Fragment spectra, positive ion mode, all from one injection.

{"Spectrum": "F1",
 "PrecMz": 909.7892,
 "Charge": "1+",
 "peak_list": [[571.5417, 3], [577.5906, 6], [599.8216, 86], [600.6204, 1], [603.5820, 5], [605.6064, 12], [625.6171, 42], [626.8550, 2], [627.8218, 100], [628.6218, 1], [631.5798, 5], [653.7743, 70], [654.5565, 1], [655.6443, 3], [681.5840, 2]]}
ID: Ion formula C57H106NaO6+; adduct and structure open. A better scan would help confirm this. It comes off at 28.6 min.

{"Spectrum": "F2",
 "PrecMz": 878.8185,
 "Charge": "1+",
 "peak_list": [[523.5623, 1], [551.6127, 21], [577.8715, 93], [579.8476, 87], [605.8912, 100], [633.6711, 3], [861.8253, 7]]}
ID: Tentative composition C55H108NO6+. A better scan would help confirm this. Some main peaks are unassigned, so the spectrum may be mixed. It comes off at 28.6 min.

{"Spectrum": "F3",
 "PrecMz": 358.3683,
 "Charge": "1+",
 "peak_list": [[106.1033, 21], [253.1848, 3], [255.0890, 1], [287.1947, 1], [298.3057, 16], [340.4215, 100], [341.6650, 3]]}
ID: Tentative composition C22H48NO2+. Some main peaks are unassigned, so the spectrum may be mixed. It comes off at 28.6 min.

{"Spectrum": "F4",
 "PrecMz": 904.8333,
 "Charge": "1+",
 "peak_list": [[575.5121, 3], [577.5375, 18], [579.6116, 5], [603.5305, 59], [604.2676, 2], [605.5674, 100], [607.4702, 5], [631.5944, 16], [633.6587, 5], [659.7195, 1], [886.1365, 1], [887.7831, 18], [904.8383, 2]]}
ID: Tentative composition C57H110NO6+. It comes off at 28.8 min.

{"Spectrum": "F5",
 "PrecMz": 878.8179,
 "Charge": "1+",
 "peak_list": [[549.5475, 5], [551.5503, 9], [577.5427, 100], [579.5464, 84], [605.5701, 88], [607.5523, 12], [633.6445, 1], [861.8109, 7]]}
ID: Tentative composition C55H108NO6+. It comes off at 28.8 min.

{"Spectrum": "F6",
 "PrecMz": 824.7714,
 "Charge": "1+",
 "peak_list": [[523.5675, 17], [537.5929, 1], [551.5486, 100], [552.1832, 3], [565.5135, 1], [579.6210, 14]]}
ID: Tentative composition C51H102NO6+. It comes off at 28.4 min.

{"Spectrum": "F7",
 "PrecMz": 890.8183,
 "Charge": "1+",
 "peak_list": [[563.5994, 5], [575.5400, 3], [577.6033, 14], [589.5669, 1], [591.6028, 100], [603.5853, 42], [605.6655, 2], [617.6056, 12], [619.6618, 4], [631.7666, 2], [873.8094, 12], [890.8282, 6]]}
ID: Ion formula C56H108NO6+; adduct and structure open. A better scan would help confirm this. It comes off at 28.4 min.

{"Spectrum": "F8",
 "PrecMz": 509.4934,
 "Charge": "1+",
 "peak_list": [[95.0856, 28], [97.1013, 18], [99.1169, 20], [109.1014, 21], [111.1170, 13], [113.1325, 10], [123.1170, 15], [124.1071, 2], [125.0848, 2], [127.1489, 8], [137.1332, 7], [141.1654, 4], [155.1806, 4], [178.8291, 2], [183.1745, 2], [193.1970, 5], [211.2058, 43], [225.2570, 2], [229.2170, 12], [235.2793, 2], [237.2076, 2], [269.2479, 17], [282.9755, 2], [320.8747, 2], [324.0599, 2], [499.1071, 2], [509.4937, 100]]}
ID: Tentative composition C33H65O3+. It comes off at 28.6 min.
Peak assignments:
  m/z 509.4937 C33H65O3+ precursor
  m/z 269.2479 C17H33O2+
  m/z 229.2170 C14H29O2+
  m/z 211.2058 C14H27O+
  m/z 183.1745 C12H23O+
  m/z 155.1806 C11H23+
  m/z 137.1332 C10H17+
  m/z 127.1489 C9H19+
  m/z 123.1170 C9H15+
  m/z 113.1325 C8H17+
  m/z 111.1170 C8H15+
  m/z 109.1014 C8H13+
  m/z 99.1169 C7H15+
  m/z 97.1013 C7H13+
  m/z 95.0856 C7H11+

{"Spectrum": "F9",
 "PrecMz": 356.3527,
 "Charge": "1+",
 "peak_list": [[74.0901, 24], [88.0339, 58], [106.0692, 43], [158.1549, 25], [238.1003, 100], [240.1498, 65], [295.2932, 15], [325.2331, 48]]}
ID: Ion formula C22H46NO2+; adduct and structure open. Some main peaks are unassigned, so the spectrum may be mixed. It comes off at 28.5 min.

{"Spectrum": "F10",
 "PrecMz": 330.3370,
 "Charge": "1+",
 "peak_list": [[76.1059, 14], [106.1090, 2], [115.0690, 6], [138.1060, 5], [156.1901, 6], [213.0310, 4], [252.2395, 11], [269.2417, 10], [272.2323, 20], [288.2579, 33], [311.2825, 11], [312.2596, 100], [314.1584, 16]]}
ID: Tentative composition C20H44NO2+. Some main peaks are unassigned, so the spectrum may be mixed. It comes off at 28.7 min.

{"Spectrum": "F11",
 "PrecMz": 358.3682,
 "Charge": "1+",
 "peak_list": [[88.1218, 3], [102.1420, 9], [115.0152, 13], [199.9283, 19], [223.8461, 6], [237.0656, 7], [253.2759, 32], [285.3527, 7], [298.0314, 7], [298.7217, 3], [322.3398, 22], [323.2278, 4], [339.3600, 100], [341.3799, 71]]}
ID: Tentative composition C22H48NO2+. Some main peaks are unassigned, so the spectrum may be mixed. It comes off at 28.4 min.

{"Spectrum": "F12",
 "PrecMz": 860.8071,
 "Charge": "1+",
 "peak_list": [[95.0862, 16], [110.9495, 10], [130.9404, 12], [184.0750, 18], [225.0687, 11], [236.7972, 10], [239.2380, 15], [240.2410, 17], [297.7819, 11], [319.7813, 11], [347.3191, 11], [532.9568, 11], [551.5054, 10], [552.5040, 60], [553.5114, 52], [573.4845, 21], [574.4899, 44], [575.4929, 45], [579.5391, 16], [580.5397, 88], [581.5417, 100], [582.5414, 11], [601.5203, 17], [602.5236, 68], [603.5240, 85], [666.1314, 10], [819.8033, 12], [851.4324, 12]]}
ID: Tentative composition C55H106NO5+. A better scan would help confirm this. It comes off at 28.8 min.

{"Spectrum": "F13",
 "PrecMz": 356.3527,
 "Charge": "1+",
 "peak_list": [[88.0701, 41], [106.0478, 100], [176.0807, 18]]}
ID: Ion formula C22H46NO2+; adduct and structure open. Some main peaks are unassigned, so the spectrum may be mixed. It comes off at 28.6 min.

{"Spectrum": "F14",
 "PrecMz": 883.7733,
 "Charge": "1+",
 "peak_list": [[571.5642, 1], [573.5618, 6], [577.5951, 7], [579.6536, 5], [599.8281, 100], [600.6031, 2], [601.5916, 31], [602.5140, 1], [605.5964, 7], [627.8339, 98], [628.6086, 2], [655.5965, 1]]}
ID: Ion formula C55H104NaO6+; adduct and structure open. A better scan would help confirm this. Some main peaks are unassigned, so the spectrum may be mixed. It comes off at 28.7 min.

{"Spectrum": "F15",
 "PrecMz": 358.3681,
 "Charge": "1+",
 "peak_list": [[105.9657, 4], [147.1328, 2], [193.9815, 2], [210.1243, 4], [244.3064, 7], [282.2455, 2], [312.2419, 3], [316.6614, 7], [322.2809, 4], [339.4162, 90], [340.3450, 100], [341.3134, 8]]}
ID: Tentative composition C22H48NO2+. Some main peaks are unassigned, so the spectrum may be mixed. It comes off at 28.8 min.

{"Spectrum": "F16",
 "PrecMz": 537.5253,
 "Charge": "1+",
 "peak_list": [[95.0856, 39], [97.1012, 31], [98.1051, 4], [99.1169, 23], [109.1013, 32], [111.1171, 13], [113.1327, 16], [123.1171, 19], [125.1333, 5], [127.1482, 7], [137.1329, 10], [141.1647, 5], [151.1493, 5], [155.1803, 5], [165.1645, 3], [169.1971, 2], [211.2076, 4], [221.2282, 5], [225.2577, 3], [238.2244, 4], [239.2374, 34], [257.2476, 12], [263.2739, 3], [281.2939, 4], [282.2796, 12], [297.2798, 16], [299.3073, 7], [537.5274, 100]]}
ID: Formula candidates: C35H69O3+ (73% of fragment height). The first would be C35H68O3 as [M+H]+. If C35H69O3+: assigned ions: 297.2798 C19H37O2+, 263.2739 C19H35+, 257.2476 C16H33O2+, 239.2374 C16H31O+, 225.2577 C16H33+, 165.1645 C12H21+, 155.1803 C11H23+, 151.1493 C11H19+, 141.1647 C10H21+, 137.1329 C10H17+, 127.1482 C9H19+, 125.1333 C9H17+, 123.1171 C9H15+, 113.1327 C8H17+, 111.1171 C8H15+, 109.1013 C8H13+, 99.1169 C7H15+, 97.1012 C7H13+, 95.0856 C7H11+. It comes off at 28.6 min.

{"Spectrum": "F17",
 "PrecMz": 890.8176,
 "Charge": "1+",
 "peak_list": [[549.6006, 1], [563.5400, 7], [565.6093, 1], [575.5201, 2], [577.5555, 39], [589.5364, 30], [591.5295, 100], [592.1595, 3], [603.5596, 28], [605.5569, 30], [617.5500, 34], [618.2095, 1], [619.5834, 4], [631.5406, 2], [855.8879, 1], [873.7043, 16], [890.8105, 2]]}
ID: Ion formula C56H108NO6+; adduct and structure open. It comes off at 28.5 min.

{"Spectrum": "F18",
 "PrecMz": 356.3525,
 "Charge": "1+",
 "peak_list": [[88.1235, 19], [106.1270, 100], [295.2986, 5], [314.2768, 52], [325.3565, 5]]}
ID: Ion formula C22H46NO2+; adduct and structure open. Some main peaks are unassigned, so the spectrum may be mixed. It comes off at 28.8 min.

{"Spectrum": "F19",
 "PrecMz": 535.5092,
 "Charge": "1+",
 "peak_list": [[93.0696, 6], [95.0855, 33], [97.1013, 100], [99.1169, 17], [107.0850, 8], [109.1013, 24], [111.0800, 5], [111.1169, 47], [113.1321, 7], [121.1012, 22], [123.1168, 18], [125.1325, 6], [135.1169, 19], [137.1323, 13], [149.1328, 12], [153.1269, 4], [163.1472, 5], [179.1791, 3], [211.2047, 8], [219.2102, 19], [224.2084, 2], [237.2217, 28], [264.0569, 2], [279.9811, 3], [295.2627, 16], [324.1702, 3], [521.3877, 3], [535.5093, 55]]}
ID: Tentative composition C35H67O3+. It comes off at 28.5 min.
Peak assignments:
  m/z 535.5093 C35H67O3+ precursor
  m/z 295.2627 C19H35O2+
  m/z 237.2217 C16H29O+
  m/z 219.2102 C16H27+
  m/z 149.1328 C11H17+
  m/z 137.1323 C10H17+
  m/z 135.1169 C10H15+
  m/z 125.1325 C9H17+
  m/z 123.1168 C9H15+
  m/z 121.1012 C9H13+
  m/z 113.1321 C8H17+
  m/z 111.1169 C8H15+
  m/z 111.0800 C7H11O+
  m/z 109.1013 C8H13+
  m/z 107.0850 C8H11+
  m/z 99.1169 C7H15+
  m/z 97.1013 C7H13+
  m/z 95.0855 C7H11+
  m/z 93.0696 C7H9+

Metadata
Organism: Homo sapiens
Mass spectrometer: LTQ Orbitrap Velos
Material: cells
Treatment: viral protein orf9b plasmid
Time: 48 h
Strain: HEK293T
Project: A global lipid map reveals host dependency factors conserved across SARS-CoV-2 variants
